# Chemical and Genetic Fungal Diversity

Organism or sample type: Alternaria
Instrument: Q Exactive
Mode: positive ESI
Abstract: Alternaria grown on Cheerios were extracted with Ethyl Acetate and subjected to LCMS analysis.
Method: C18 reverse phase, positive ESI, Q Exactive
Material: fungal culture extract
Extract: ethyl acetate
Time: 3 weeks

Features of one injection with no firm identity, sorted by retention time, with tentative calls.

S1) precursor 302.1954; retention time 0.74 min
62.0601 68 C2H8NO+
81.0697 61 C6H9+
84.0806 30
102.0911 999 C5H12NO+
103.0945 29
123.1165 281 C9H15+
128.1066 34
237.9073 35
256.1019 23
261.0741 87
279.1184 29
302.1953 699 precursor
Annotation?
[M+H]+ of C15H27NO5; best candidate, uncertain: CC1(C)CC(OC(=O)CCC(=O)O)CC(C)(C)N1CCO.
Structure candidates for C15H27NO5 [M+H]+, most likely first: CC1(C)CC(OC(=O)CCC(=O)O)CC(C)(C)N1CCO 0.64; CC1(C)CC(O)CC(C)(C)N1CCOC(=O)CCC(=O)O 0.05; CCON1C(C)(C)CC(OC(=O)CCC(=O)O)CC1(C)C 0.04; CC(O)N1C(C)(C)CC(OC(=O)CCC(=O)O)CC1(C)C 0.03; other 0.24

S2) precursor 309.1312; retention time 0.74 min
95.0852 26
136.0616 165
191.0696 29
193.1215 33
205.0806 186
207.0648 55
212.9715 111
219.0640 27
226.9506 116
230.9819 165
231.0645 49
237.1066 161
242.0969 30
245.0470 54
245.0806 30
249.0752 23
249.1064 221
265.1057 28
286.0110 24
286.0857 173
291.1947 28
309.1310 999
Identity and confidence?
Ion formula probably C12H17N6O4+. A better scan would help confirm this.

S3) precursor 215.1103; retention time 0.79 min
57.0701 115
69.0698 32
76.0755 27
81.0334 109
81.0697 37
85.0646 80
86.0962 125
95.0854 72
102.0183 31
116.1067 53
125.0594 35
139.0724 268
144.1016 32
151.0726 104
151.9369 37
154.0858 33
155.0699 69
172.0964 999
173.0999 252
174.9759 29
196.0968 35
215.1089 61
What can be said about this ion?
Composition C10H16NO4+; not identified further. What was isolated is the M+1 isotope of that ion.
